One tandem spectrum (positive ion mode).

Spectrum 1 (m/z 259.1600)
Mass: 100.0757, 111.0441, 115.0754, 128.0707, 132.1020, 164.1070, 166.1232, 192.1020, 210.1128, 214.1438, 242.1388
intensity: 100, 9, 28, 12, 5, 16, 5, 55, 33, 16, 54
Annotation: Low-mass fragments fit 166.1232 C10H16NO+, 100.0757 C5H10NO+. Retention 205 s.

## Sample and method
Organism or sample type: Pseudo-nitzschia hasleana
MS platform: Q-Exactive
Material: culture dissolved organic matter
Extract: filtered (DOM)
Study: Pseudonitzschia Metabolomes
